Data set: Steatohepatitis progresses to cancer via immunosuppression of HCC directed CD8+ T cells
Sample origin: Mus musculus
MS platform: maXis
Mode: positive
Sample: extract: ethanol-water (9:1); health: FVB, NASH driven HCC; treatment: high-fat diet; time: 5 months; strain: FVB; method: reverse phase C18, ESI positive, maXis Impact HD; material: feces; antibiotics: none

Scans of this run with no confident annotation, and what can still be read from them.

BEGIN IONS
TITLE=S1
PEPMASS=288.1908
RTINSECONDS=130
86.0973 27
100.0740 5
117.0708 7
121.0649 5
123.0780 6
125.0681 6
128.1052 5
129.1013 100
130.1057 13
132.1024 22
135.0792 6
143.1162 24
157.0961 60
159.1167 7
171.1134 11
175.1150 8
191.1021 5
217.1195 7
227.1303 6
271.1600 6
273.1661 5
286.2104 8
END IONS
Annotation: Ranked ion formulas (unconfirmed): C13H26N3O4+ (77% of fragment height). Fragments with one fitting formula: 132.1024 C6H14NO2+, 86.0973 C5H12N+.

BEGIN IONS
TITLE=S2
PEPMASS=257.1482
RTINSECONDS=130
86.0997 10
110.0672 13
112.0751 83 C6H10NO+
119.0493 10 C8H7O+
129.1078 12
135.0740 10
137.0961 16 C9H13O+
140.0702 100 C7H10NO2+
143.0982 10
175.0751 11 C11H11O2+
177.0909 10 C11H13O2+
186.1170 10
210.0560 28
210.1133 10 C11H16NO3+
211.1447 13 C11H19N2O2+
221.0905 11
238.1617 10
239.0913 11
239.1366 10 C12H19N2O3+
241.1059 16
244.1678 14
257.1466 58 C12H21N2O4+ (precursor)
END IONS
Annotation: Best ion formula, uncertain: C12H21N2O4+. Confidence 0.85.

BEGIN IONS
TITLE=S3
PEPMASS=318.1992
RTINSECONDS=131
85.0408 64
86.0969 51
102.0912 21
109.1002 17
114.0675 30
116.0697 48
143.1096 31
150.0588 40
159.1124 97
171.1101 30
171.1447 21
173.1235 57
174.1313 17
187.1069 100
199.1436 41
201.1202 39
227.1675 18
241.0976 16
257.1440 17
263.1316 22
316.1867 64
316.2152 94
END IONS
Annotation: Fragments with one fitting formula: 116.0697 C5H10NO2+, 86.0969 C5H12N+.

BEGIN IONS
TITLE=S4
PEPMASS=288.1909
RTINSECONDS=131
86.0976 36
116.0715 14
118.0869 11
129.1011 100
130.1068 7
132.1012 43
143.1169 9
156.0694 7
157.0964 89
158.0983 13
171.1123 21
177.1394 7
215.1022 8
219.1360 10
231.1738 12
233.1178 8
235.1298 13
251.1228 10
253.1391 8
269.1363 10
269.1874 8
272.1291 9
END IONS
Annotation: Ranked ion formulas (unconfirmed): C13H26N3O4+ (59% of fragment height). The first would be C13H25N3O4 as [M+H]+. Under C13H26N3O4+: peaks explained: 215.1022 C9H15N2O4+, 177.1394 C11H17N2+, 171.1123 C8H15N2O2+, 157.0964 C7H13N2O2+, 143.1169 C7H15N2O+, 132.1012 C6H14NO2+, 129.1011 C6H13N2O+, 118.0869 C5H12NO2+.

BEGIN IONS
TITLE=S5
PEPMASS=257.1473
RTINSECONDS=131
86.0958 10 C5H12N+
105.0717 9
112.0769 25
114.0896 13 C6H12NO+
116.0724 7
118.0848 35 C5H12NO2+
135.0773 6
139.0834 7
140.0705 100 C7H10NO2+
142.0826 7
164.0710 9 C9H10NO2+
165.0991 10
194.1261 10
196.1251 7
210.0593 27
211.1439 16 C11H19N2O2+
212.0389 7
221.1042 7
240.1209 8 C12H18NO4+
240.1537 7
241.1026 7
255.1722 9
END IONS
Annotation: Best ion formula, uncertain: C12H21N2O4+. Confidence 0.86.

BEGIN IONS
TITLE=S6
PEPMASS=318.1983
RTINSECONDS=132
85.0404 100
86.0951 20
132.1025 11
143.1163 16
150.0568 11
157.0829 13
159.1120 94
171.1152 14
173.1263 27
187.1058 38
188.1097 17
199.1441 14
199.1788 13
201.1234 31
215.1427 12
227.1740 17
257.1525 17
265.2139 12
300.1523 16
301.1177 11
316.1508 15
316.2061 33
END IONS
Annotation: Fragments with one fitting formula: 132.1025 C6H14NO2+, 86.0951 C5H12N+, 85.0404 C3H5N2O+.

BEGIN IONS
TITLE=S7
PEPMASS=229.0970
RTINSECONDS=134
84.0828 3
86.0964 7
135.0437 3 C8H7O2+
140.0025 2
149.0997 2
150.0932 2
151.0250 2
151.0708 3
156.0871 2
168.0561 2
182.0836 3
183.0912 46 C12H11N2+
184.0924 2
185.1035 2
188.0683 4 C11H10NO2+
201.7882 3
206.1472 2
211.1305 4
212.1320 3
213.0861 2
217.0785 2
229.0959 100 C13H13N2O2+ (precursor)
END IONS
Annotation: [M+H]+ of C13H12N2O2; best candidate, uncertain: CC1=NC(C(=O)O)Cc2c1[nH]c1ccccc21. A better scan would help confirm this. Confidence 0.56.
Ranked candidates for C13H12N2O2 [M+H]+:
CC1=NC(C(=O)O)Cc2c1[nH]c1ccccc21, p=0.56
something else, p=0.44

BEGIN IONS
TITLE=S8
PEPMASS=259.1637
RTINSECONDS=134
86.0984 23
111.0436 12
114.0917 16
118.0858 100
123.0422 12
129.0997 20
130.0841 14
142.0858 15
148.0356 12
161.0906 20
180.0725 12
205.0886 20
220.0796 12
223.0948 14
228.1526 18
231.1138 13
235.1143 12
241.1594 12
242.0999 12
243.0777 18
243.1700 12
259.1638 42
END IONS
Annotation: Ion C12H23N2O4+, likely [M+H]+ of C12H22N2O4; structure open.

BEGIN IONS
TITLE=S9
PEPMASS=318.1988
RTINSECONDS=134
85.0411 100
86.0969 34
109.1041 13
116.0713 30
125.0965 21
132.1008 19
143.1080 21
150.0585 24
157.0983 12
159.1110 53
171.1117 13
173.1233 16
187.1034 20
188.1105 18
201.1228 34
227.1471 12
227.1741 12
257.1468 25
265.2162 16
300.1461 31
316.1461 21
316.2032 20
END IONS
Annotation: The ion is C14H28N3O5+. A better scan would help confirm this.

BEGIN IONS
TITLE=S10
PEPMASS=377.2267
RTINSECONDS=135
86.0960 31 C5H12N+
136.0744 11 C8H10NO+
144.0623 12
147.0796 11 C10H11O+
164.1055 32 C10H14NO+
182.1140 14
185.0946 12 C13H13O+
200.1271 100 C10H18NO3+
215.1399 15 C10H19N2O3+
218.1370 13 C10H20NO4+
240.1572 10 C13H22NO3+
251.1024 10
311.1129 15
323.1939 77 C17H27N2O4+
324.2003 26 C14H30NO7+
341.2044 56 C17H29N2O5+
357.1656 10
359.2139 37 C17H31N2O6+
375.1546 14
375.1783 14
375.2177 22
377.2253 62 C17H33N2O7+ (precursor)
END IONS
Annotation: Best ion formula, uncertain: C17H33N2O7+. Confidence 0.58.

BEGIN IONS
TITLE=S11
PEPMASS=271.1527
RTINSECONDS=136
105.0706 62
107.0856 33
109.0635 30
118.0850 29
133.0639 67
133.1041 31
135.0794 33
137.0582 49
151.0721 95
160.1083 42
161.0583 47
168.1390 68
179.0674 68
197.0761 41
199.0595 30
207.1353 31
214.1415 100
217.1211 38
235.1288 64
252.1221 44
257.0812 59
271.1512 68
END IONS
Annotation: Best ion formula, uncertain: C14H23O5+. A better scan would help confirm this. Some main peaks are unassigned, so the spectrum may be mixed.

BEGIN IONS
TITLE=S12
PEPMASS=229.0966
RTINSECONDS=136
95.0750 4
96.0634 4
102.1112 4
124.0270 4
143.0659 4
144.0974 4
146.1020 4
148.0763 4 C9H10NO+
165.0546 8
177.0877 6
183.0908 84 C12H11N2+
184.0921 10
187.1310 5
188.0697 5 C11H10NO2+
195.0367 4
200.1185 4
203.1165 4
211.0912 5
211.1185 11
213.1219 5
220.1554 4
229.0971 100 C13H13N2O2+ (precursor)
END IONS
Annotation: Best ion formula, uncertain: C13H13N2O2+. Confidence 0.61.

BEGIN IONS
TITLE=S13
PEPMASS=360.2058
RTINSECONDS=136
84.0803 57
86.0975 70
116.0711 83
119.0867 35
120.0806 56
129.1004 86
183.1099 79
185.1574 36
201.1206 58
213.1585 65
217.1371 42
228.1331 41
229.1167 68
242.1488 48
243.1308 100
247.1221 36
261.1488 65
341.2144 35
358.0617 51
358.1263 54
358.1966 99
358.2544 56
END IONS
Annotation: Fragments with one fitting formula: 120.0806 C8H10N+, 116.0711 C5H10NO2+, 86.0975 C5H12N+, 84.0803 C5H10N+.

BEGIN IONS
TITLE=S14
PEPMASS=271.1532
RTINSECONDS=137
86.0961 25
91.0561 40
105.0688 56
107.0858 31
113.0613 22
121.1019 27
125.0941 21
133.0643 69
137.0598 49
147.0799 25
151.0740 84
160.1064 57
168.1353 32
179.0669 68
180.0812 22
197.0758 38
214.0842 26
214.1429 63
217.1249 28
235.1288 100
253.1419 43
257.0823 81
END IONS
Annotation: Mass differences fit H2O to 253.1419. Fragments with one fitting formula: 121.1019 C9H13+, 107.0858 C8H11+, 86.0961 C5H12N+.

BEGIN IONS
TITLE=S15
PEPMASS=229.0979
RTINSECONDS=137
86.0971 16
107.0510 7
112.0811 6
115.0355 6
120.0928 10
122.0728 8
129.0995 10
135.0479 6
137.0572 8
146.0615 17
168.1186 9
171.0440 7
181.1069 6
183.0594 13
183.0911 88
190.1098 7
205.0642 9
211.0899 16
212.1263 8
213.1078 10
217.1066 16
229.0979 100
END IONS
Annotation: Best ion formula, uncertain: C13H13N2O2+. A better scan would help confirm this.

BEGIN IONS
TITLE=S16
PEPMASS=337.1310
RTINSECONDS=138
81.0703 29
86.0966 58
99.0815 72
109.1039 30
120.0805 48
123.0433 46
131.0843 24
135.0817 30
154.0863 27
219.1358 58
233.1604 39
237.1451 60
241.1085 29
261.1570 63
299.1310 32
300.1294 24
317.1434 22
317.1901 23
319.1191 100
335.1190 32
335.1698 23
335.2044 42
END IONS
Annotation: Mass differences fit H2O to 319.1191. Fragments with one fitting formula: 120.0805 C8H10N+, 86.0966 C5H12N+, 81.0703 C6H9+.

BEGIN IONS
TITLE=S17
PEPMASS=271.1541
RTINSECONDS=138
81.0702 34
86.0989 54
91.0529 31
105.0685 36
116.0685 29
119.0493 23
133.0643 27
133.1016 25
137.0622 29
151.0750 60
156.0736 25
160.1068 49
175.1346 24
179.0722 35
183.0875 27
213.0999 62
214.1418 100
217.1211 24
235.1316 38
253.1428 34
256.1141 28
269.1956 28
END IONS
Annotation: Mass differences fit H2O to 253.1428. Fragments with one fitting formula: 133.1016 C10H13+, 81.0702 C6H9+.

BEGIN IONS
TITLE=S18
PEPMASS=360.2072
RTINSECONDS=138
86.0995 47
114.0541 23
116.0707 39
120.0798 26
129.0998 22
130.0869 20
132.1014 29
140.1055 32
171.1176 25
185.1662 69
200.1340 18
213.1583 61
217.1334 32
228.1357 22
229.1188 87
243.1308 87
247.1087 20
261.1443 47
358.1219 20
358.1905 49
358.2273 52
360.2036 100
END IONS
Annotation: Fragments with one fitting formula: 130.0869 C6H12NO2+, 116.0707 C5H10NO2+.

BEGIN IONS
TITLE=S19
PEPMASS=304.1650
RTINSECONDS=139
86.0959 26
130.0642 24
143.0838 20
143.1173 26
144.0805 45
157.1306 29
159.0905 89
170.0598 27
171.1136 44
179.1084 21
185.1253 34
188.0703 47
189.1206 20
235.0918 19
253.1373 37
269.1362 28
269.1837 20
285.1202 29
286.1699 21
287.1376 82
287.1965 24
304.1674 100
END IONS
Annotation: Ranked ion formulas (unconfirmed): C16H22N3O3+ (55% of fragment height). The first would be C16H21N3O3 as [M+H]+. Under C16H22N3O3+: fragments: 287.1376 C16H19N2O3+, 188.0703 C11H10NO2+, 171.1136 C8H15N2O2+, 170.0598 C11H8NO+, 159.0905 C10H11N2+, 144.0805 C10H10N+, 143.1173 C7H15N2O+, 143.0838 C11H11+, 130.0642 C9H8N+, 86.0959 C5H12N+. Mass differences fit NH3 to 287.1376.

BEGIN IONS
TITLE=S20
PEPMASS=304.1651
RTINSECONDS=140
86.0979 30
101.0630 15
130.0628 41
132.0784 31
132.0994 23
143.1208 22
144.0807 20 C10H10N+
159.0905 100 C10H11N2+
170.0582 22 C11H8NO+
171.1132 41 C8H15N2O2+
185.1307 30 C14H17+
188.0699 33 C11H10NO2+
203.1402 14
205.0942 14
249.1083 15
257.1395 14
269.1400 18
285.1199 32
285.1871 14
287.1371 67 C16H19N2O3+
302.1545 28
304.1656 80 C16H22N3O3+ (precursor)
END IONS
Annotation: Best ion formula, uncertain: C16H22N3O3+. Likely class: Carboxylic acids and derivatives. Confidence 0.58.
Ranked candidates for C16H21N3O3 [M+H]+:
tryptophylvaline, CC(C)C(NC(=O)C(N)Cc1c[nH]c2ccccc12)C(=O)O, p=0.20
Val-trp, CC(C)C(N)C(=O)NC(Cc1c[nH]c2ccccc12)C(=O)O, p=0.05
2-(2-aminopentanoylamino)-3-(1H-indol-3-yl)propanoic acid, CCCC(N)C(=O)NC(Cc1c[nH]c2ccccc12)C(=O)O, p=0.03
something else, p=0.72

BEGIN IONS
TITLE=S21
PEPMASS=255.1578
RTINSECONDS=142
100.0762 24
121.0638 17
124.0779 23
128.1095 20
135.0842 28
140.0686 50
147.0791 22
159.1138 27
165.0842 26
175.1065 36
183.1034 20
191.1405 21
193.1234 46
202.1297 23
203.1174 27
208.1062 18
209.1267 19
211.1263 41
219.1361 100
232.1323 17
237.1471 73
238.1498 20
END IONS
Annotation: Best ion formula, uncertain: C14H23O4+. Some main peaks are unassigned, so the spectrum may be mixed.

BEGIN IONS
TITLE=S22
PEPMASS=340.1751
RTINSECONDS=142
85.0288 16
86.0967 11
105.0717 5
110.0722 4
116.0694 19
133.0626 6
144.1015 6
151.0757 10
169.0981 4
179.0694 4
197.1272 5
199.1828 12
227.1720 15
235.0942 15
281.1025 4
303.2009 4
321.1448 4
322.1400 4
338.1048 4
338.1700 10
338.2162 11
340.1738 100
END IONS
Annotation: Best ion formula, uncertain: C17H26NO6+. This spectrum alone may not be enough to confirm it.
